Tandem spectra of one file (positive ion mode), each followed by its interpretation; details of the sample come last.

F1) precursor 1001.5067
(1001.5072 100)(precursor)  (594.3260 40)  (365.2184 25)  (230.1140 21)  (337.2232 21)  (772.4033 14)  (595.3281 12)  (773.4060 8)  (233.1289 7)(C13H17N2O2+)  (338.2269 7)  (183.1489 7)(C10H19N2O+)  (744.4067 7)  (252.1341 6)(C12H18N3O3+)  (366.2237 6)
ID: [M+H]+ of C50H68N10O12; a weak lead is CCC(C)C(NC(=O)C1CCCN1C(=O)CNC(=O)C1CCCN1C(=O)C(Cc1ccccc1)NC(=O)C1CCCN1C(=O)C(N)Cc1ccc(O)cc1)C(=O)N1CCCC1C(=O)NC(CC(N)=O)C(=O)O or something close to it. RT = 184 s.
Possible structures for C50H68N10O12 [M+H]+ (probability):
  0.38 CCC(C)C(NC(=O)C1CCCN1C(=O)CNC(=O)C1CCCN1C(=O)C(Cc1ccccc1)NC(=O)C1CCCN1C(=O)C(N)Cc1ccc(O)cc1)C(=O)N1CCCC1C(=O)NC(CC(N)=O)C(=O)O
  0.62 something else

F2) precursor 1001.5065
(1001.5044 100)(precursor)  (594.3239 39)  (365.2184 36)  (337.2235 33)  (230.1132 25)(C9H16N3O4+)  (772.4022 17)  (595.3279 13)  (261.1228 11)(C14H17N2O3+)  (183.1497 10)(C10H19N2O+)  (252.1345 9)(C12H18N3O3+)  (366.2230 8)  (233.1279 7)(C13H17N2O2+)  (773.4053 7)  (338.2258 7)
ID: [M+H]+ of C50H68N10O12; a weak lead is CCC(C)C(NC(=O)C1CCCN1C(=O)CNC(=O)C1CCCN1C(=O)C(Cc1ccccc1)NC(=O)C1CCCN1C(=O)C(N)Cc1ccc(O)cc1)C(=O)N1CCCC1C(=O)NC(CC(N)=O)C(=O)O or something close to it. RT = 187 s.
Possible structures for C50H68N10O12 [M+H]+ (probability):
  0.38 CCC(C)C(NC(=O)C1CCCN1C(=O)CNC(=O)C1CCCN1C(=O)C(Cc1ccccc1)NC(=O)C1CCCN1C(=O)C(N)Cc1ccc(O)cc1)C(=O)N1CCCC1C(=O)NC(CC(N)=O)C(=O)O
  0.62 something else

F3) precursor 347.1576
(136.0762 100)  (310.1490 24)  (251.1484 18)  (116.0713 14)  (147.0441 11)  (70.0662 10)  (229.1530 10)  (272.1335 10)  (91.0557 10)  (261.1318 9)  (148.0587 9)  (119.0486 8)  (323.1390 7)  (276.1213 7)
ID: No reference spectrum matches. Formula: undetermined. Low-mass fragments fit 136.0762 C8H10NO+, 116.0713 C5H10NO2+, 70.0662 C4H8N+. Often a marker: 136.0762 (tyrosine immonium); isomers are possible. RT = 188 s

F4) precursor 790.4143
(383.2285 100)  (790.4118 82)(precursor)  (229.1550 46)(C11H21N2O3+)  (286.1785 42)(C14H20N7+)  (261.1223 34)  (530.2997 22)  (384.2354 21)  (233.1299 18)(C13H17N2O2+)  (155.0820 17)(C7H11N2O2+)  (136.0767 16)(C8H10NO+)  (70.0668 16)  (120.0810 12)(C8H10N+)  (127.0873 10)(C6H11N2O+)  (245.1264 9)
ID: Likely CCC(C)C(NC(=O)C1CCCN1C(=O)CNC(=O)C1CCCN1C(=O)C(Cc1ccccc1)NC(=O)C1CCCN1C(=O)C(N)Cc1ccc(O)cc1)C(=O)O or a close isomer (C41H55N7O9, [M+H]+). RT = 189 s.
Possible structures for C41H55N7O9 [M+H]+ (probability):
  0.72 CCC(C)C(NC(=O)C1CCCN1C(=O)CNC(=O)C1CCCN1C(=O)C(Cc1ccccc1)NC(=O)C1CCCN1C(=O)C(N)Cc1ccc(O)cc1)C(=O)O
  0.28 something else

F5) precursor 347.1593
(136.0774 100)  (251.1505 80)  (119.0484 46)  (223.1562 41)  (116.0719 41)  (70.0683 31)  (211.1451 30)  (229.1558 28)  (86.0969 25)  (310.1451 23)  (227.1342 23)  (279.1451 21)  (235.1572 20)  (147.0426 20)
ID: Ion formula probably C18H23N2O5+. RT = 189 s

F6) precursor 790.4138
(383.2285 100)  (790.4146 79)(precursor)  (229.1550 60)(C11H21N2O3+)  (530.2952 26)  (233.1287 25)(C13H17N2O2+)  (261.1238 23)(C14H17N2O3+)  (286.1767 22)  (384.2331 22)  (136.0751 21)(C8H10NO+)  (120.0796 17)  (408.1925 11)  (70.0661 11)(C4H8N+)  (155.0824 9)(C7H11N2O2+)  (562.2709 8)
ID: Likely CCC(C)C(NC(=O)C1CCCN1C(=O)CNC(=O)C1CCCN1C(=O)C(Cc1ccccc1)NC(=O)C1CCCN1C(=O)C(N)Cc1ccc(O)cc1)C(=O)O or a close isomer (C41H55N7O9, [M+H]+). RT = 191 s.
Possible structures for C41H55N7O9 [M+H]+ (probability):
  0.72 CCC(C)C(NC(=O)C1CCCN1C(=O)CNC(=O)C1CCCN1C(=O)C(Cc1ccccc1)NC(=O)C1CCCN1C(=O)C(N)Cc1ccc(O)cc1)C(=O)O
  0.28 something else

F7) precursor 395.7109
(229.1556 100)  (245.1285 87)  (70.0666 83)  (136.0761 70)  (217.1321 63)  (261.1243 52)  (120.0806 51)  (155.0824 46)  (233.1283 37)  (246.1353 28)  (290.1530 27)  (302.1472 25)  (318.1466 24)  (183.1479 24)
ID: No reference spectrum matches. Formula: undetermined. Low-mass fragments fit 136.0761 C8H10NO+, 120.0806 C8H10N+. Often a marker: 136.0761 (tyrosine immonium), 120.0806 (phenylalanine immonium); isomers are possible. RT = 192 s

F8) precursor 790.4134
(383.2288 100)  (790.4130 98)(precursor)  (229.1541 72)(C11H21N2O3+)  (286.1759 29)  (261.1234 24)(C14H17N2O3+)  (384.2328 19)  (155.0815 17)(C7H11N2O2+)  (233.1282 17)(C13H17N2O2+)  (530.2984 13)  (120.0814 13)(C8H10N+)  (136.0760 11)(C8H10NO+)  (245.1283 10)(C14H17N2O2+)  (230.1573 9)  (408.1924 8)
ID: Likely CCC(C)C(NC(=O)C1CCCN1C(=O)CNC(=O)C1CCCN1C(=O)C(Cc1ccccc1)NC(=O)C1CCCN1C(=O)C(N)Cc1ccc(O)cc1)C(=O)O or a close isomer (C41H55N7O9, [M+H]+). RT = 195 s.
Possible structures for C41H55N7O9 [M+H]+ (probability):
  0.73 CCC(C)C(NC(=O)C1CCCN1C(=O)CNC(=O)C1CCCN1C(=O)C(Cc1ccccc1)NC(=O)C1CCCN1C(=O)C(N)Cc1ccc(O)cc1)C(=O)O
  0.27 something else

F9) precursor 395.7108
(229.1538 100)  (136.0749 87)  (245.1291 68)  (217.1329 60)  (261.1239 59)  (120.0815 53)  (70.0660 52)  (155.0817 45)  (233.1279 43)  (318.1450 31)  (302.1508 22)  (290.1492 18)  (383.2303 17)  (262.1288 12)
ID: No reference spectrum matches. Formula: undetermined. Low-mass fragments fit 120.0815 C8H10N+, 70.0660 C4H8N+. Often a marker: 120.0815 (phenylalanine immonium), 70.0660 (proline immonium); isomers are possible. RT = 196 s

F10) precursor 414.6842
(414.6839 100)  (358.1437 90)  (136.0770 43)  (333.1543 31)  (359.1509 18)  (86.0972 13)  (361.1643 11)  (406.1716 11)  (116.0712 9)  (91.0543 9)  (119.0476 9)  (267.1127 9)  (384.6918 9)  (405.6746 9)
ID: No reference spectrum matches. Formula: undetermined. Low-mass fragments fit 116.0712 C5H10NO2+, 91.0543 C7H7+, 86.0972 C5H12N+. RT = 196 s

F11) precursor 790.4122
(383.2285 100)  (790.4125 91)(precursor)  (229.1539 62)(C11H21N2O3+)  (286.1753 32)(C13H24N3O4+)  (261.1224 24)  (384.2318 22)  (155.0816 20)(C7H11N2O2+)  (233.1283 19)(C13H17N2O2+)  (530.2974 15)  (120.0811 14)(C8H10N+)  (230.1573 11)  (136.0757 10)(C8H10NO+)  (245.1288 9)(C14H17N2O2+)  (408.1901 7)
ID: Likely CCC(C)C(NC(=O)C1CCCN1C(=O)CNC(=O)C1CCCN1C(=O)C(Cc1ccccc1)NC(=O)C1CCCN1C(=O)C(N)Cc1ccc(O)cc1)C(=O)O or a close isomer (C41H55N7O9, [M+H]+). RT = 197 s.
Possible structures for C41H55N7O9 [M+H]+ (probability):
  0.73 CCC(C)C(NC(=O)C1CCCN1C(=O)CNC(=O)C1CCCN1C(=O)C(Cc1ccccc1)NC(=O)C1CCCN1C(=O)C(N)Cc1ccc(O)cc1)C(=O)O
  0.27 something else

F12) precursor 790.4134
(383.2292 100)  (790.4130 83)(precursor)  (229.1543 71)(C11H21N2O3+)  (261.1233 27)(C14H17N2O3+)  (286.1757 25)(C13H24N3O4+)  (384.2316 21)  (155.0821 17)(C7H11N2O2+)  (233.1291 17)(C13H17N2O2+)  (530.2961 15)  (120.0808 13)(C8H10N+)  (136.0762 13)(C8H10NO+)  (217.1328 10)(C13H17N2O+)  (408.1906 9)  (245.1291 9)(C14H17N2O2+)
ID: Likely CCC(C)C(NC(=O)C1CCCN1C(=O)CNC(=O)C1CCCN1C(=O)C(Cc1ccccc1)NC(=O)C1CCCN1C(=O)C(N)Cc1ccc(O)cc1)C(=O)O or a close isomer (C41H55N7O9, [M+H]+). RT = 199 s.
Possible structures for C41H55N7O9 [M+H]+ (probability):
  0.73 CCC(C)C(NC(=O)C1CCCN1C(=O)CNC(=O)C1CCCN1C(=O)C(Cc1ccccc1)NC(=O)C1CCCN1C(=O)C(N)Cc1ccc(O)cc1)C(=O)O
  0.27 something else

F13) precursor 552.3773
(229.1545 100)(C11H21N2O3+)  (211.1448 57)(C11H19N2O2+)  (183.1495 36)(C10H19N2O+)  (70.0670 19)  (230.1595 13)  (552.3764 10)(precursor)  (324.2267 10)(C17H30N3O3+)  (212.1483 8)  (342.2379 7)(C17H32N3O4+)  (184.1532 7)  (329.1841 5)  (330.1773 5)(C13H24N5O5+)  (266.1539 5)(C18H20NO+)  (306.2162 5)(C17H28N3O2+)
ID: C28H50N5O6+; most likely C28H49N5O6 as [M+H]+. No structure assigned. RT = 205 s.
Possible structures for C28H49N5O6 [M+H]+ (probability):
  0.11 CC(C)CC(N)C(=O)N1CCCC1C(=O)NC(CC(C)C)C(=O)N1CCCC1C(=O)NC(CC(C)C)C(=O)O
  0.04 CCC(C)C(N)C(=O)N1CCCC1C(=O)NC(C(=O)N1CCCC1C(=O)NC(C(=O)O)C(C)CC)C(C)CC (in silico)
  0.85 something else

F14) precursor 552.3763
(229.1540 100)(C11H21N2O3+)  (183.1494 37)(C10H19N2O+)  (211.1437 28)(C11H19N2O2+)  (230.1601 10)  (324.2307 10)  (552.3774 9)(precursor)  (70.0658 8)(C4H8N+)  (184.1541 8)  (212.1486 6)  (126.0550 5)(C6H8NO2+)  (337.2216 5)  (116.0728 5)  (278.2307 4)  (408.1884 4)
ID: C28H50N5O6+; most likely C28H49N5O6 as [M+H]+. No structure assigned. RT = 209 s.
Possible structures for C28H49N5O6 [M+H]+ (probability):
  0.15 CC(C)CC(N)C(=O)N1CCCC1C(=O)NC(CC(C)C)C(=O)N1CCCC1C(=O)NC(CC(C)C)C(=O)O
  0.03 CCC(C)C(N)C(=O)N1CCCC1C(=O)NC(C(=O)N1CCCC1C(=O)NC(C(=O)O)C(C)CC)C(C)CC (in silico)
  0.82 something else

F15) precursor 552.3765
(229.1544 100)(C11H21N2O3+)  (211.1436 44)(C11H19N2O2+)  (183.1491 25)(C10H19N2O+)  (552.3766 24)(precursor)  (70.0667 21)  (324.2255 18)(C12H30N5O5+)  (342.2328 17)(C12H32N5O6+)  (421.2825 10)(C22H37N4O4+)  (86.0943 10)  (230.1550 10)  (245.1338 10)(C19H17+)  (306.2242 10)  (313.2093 9)(C11H29N4O6+)  (255.1043 9)
ID: Ion formula probably C28H50N5O6+. RT = 215 s.
Possible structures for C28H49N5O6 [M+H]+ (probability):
  0.13 CCC(C)C(N)C(=O)N1CCCC1C(=O)NC(C(=O)N1CCCC1C(=O)NC(C(=O)O)C(C)CC)C(C)CC (in silico)
  0.04 CC(C)CC(N)C(=O)N1CCCC1C(=O)NC(CC(C)C)C(=O)N1CCCC1C(=O)NC(CC(C)C)C(=O)O
  0.83 something else

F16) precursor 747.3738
(233.1281 100)(C13H17N2O2+)  (70.0661 46)(C4H8N+)  (261.1246 37)(C14H17N2O3+)  (469.2454 36)  (376.1860 21)(C19H26N3O5+)  (279.1340 17)  (116.0706 13)(C5H10NO2+)  (86.0973 13)(C5H12N+)  (211.1469 10)  (155.1279 10)  (346.2101 10)  (234.1297 9)  (632.2971 9)(C35H42N3O8+)  (420.2290 9)(C25H30N3O3+)
ID: C39H51N6O9+; most likely C39H50N6O9 as [M+H]+. No structure assigned. This scan alone may not settle the call. RT = 216 s

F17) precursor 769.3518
(769.3549 100)(precursor)  (672.3046 14)  (84.0420 4)(C2H7NNaO+)  (673.3147 4)  (304.1157 4)  (537.1691 4)(C23H26N6NaO8+)  (203.1062 3)(C13H15O2+)  (70.0659 3)(C4H8N+)  (320.0988 3)  (627.3099 3)  (230.1532 3)  (229.1582 3)(C16H21O+)  (374.1953 3)  (454.2552 3)
ID: C39H50N6NaO9+; most likely C39H50N6O9 as [M+Na]+. No structure assigned. Likely class: Polypeptides. This ion alone may not settle the call. RT = 220 s

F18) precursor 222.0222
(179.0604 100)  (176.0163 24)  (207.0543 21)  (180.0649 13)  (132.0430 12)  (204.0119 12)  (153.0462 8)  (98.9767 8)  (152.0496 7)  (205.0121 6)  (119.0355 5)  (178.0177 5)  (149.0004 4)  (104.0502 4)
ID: The ion is C10H8NO3S+. This scan alone may not settle the call. Much of the strong signal is not assigned to this ion. RT = 223 s

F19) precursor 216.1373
(159.0677 100)(C10H9NO+•)  (216.1382 37)(precursor)  (98.9768 24)  (172.0727 16)  (160.0746 15)  (146.0592 9)(C9H8NO+ loss of C5H10)  (130.0634 9)  (77.0414 7)  (161.0779 7)  (114.9468 7)  (135.9736 6)  (74.9636 6)  (152.0100 5)  (140.0424 5)
ID: C14H18NO+; most likely C14H17NO as [M+H]+. No structure assigned. This scan alone may not settle the call. RT = 223 s.
Possible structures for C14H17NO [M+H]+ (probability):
  0.19 Pseudane V, CCCCCc1cc(=O)c2ccccc2[nH]1
  0.05 2-isopentylquinoline-4-one, CC(C)CCc1cc(=O)c2ccccc2[nH]1
  0.76 something else

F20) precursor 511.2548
(255.1116 100)(C15H15N2O2+)  (227.1173 77)(C14H15N2O+)  (283.1101 29)  (256.1139 26)  (229.1551 20)(C11H21N2O3+)  (228.1239 14)(C11H18NO4+)  (130.0677 9)  (284.1096 8)  (136.0643 7)  (423.2343 7)  (70.0656 6)(C4H8N+)  (181.0892 6)  (282.9791 6)  (398.1440 6)
ID: C27H35N4O6+; most likely C27H34N4O6 as [M+H]+. No structure assigned. This scan alone may not settle the call. RT = 225 s

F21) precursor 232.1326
(159.0677 100)(C10H9NO+•)  (186.0910 38)(C12H12NO+ loss of C2H6O)  (158.0598 25)(C10H8NO+ loss of C4H10O)  (172.0756 20)(C11H10NO+ loss of C3H8O)  (232.1348 17)(precursor)  (160.0726 10)  (162.0540 9)  (130.0648 8)(C9H8N+)  (144.0454 7)(C9H6NO+ loss of C5H12O)  (187.0946 4)  (163.0612 4)  (146.0580 4)
ID: [M+H]+ of C14H17NO2; best candidate, uncertain: 1-hydroxy-2-pentylquinolin-4-one, CCCCCc1cc(=O)c2ccccc2n1O. RT = 231 s.
Possible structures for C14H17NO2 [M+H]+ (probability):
  0.57 1-hydroxy-2-pentylquinolin-4-one, CCCCCc1cc(=O)c2ccccc2n1O
  0.43 something else

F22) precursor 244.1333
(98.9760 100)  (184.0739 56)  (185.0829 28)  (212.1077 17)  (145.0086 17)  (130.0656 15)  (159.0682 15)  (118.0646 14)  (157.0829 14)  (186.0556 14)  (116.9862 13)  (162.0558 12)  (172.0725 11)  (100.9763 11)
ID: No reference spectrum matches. Formula: undetermined. Precursor loses CH4O to 212.1077. Low-mass fragments fit 130.0656 C9H8N+, 118.0646 C8H8N+. Often a marker: 130.0656 (indole methylene); isomers are possible. RT = 241 s

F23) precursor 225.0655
(179.0594 100)(C12H7N2+ loss of CH2O2)  (180.0649 19)  (207.0577 16)  (152.0510 15)  (184.0752 14)  (98.9761 10)  (84.9604 8)  (181.0709 7)  (153.0459 6)  (185.0801 5)  (208.0606 5)  (129.0481 5)  (168.0810 5)
ID: [M+H]+ of C13H8N2O2; best candidate, uncertain: phenazine-1-carboxylic acid, O=C(O)c1cccc2nc3ccccc3nc12. This scan alone may not settle the call. RT = 246 s.
Possible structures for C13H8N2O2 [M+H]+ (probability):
  0.54 phenazine-1-carboxylic acid, O=C(O)c1cccc2nc3ccccc3nc12
  0.03 phenazine-2-carboxylic acid, O=C(O)c1ccc2nc3ccccc3nc2c1
  0.43 something else

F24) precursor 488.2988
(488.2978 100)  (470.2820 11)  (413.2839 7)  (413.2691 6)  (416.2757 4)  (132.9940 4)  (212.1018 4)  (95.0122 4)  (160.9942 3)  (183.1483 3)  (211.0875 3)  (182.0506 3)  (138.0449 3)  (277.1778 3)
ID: The ion is C26H43NNaO6+. This scan alone may not settle the call. RT = 254 s

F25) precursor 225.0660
(179.0596 100)(C12H7N2+ loss of CH2O2)  (180.0673 35)(C12H8N2+•)  (207.0551 14)(C13H7N2O+ loss of H2O)  (98.9756 11)  (181.0749 11)  (191.0023 9)  (152.0490 7)(C11H6N+ loss of C2H3NO2)  (84.9603 7)  (153.0521 6)  (158.9715 6)  (77.0402 6)  (209.0148 6)  (146.0639 5)  (171.0526 4)
ID: [M+H]+ of C13H8N2O2; best candidate, uncertain: phenazine-1-carboxylic acid, O=C(O)c1cccc2nc3ccccc3nc12. RT = 255 s.
Possible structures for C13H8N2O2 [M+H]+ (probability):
  0.58 phenazine-1-carboxylic acid, O=C(O)c1cccc2nc3ccccc3nc12
  0.42 something else

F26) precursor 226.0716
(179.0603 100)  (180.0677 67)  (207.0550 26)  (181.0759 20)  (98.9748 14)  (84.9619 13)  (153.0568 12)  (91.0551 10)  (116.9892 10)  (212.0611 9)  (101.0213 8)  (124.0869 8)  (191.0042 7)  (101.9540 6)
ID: Reads as calcium adduct ion (CaC6H18O6+). This scan alone may not settle the call. RT = 262 s

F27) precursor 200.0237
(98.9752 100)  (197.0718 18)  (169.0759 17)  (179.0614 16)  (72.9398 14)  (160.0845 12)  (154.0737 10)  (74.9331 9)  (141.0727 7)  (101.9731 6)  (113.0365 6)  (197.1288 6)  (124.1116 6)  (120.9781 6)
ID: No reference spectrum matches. Formula: undetermined. RT = 263 s

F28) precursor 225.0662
(179.0606 100)(C12H7N2+ loss of CH2O2)  (180.0672 58)(C12H8N2+•)  (98.9759 39)  (138.9646 13)  (145.0079 13)  (101.9485 10)  (152.0486 10)(C11H6N+ loss of C2H3NO2)  (126.0441 9)  (140.9606 9)  (101.0217 8)  (158.9731 8)  (207.0607 8)  (84.9629 7)  (125.0466 7)
ID: [M+H]+ of C13H8N2O2; best candidate, uncertain: phenazine-1-carboxylic acid, O=C(O)c1cccc2nc3ccccc3nc12. RT = 265 s.
Possible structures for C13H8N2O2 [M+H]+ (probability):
  0.58 phenazine-1-carboxylic acid, O=C(O)c1cccc2nc3ccccc3nc12
  0.42 something else

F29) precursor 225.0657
(179.0610 100)(C12H7N2+ loss of CH2O2)  (98.9765 32)  (129.0437 24)  (207.0548 19)(C13H7N2O+ loss of H2O)  (180.0666 17)  (152.0455 11)  (84.9594 10)  (130.0386 9)  (152.9902 9)  (122.9496 8)  (149.0262 8)  (128.0466 7)  (202.1267 6)  (111.0055 6)
ID: [M+H]+ of C13H8N2O2; best candidate, uncertain: phenazine-1-carboxylic acid, O=C(O)c1cccc2nc3ccccc3nc12. RT = 266 s.
Possible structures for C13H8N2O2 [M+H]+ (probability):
  0.58 phenazine-1-carboxylic acid, O=C(O)c1cccc2nc3ccccc3nc12
  0.04 phenazine-2-carboxylic acid, O=C(O)c1ccc2nc3ccccc3nc2c1
  0.38 something else

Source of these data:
Species: Pseudomonas aeruginosa
Acquired on: maXis
This injection: method: Bruker maXis LC-MS/MS; strain: PA14
Study: MIMB Feature Based Molecular Networking for Metabolite Annotation Sample Data
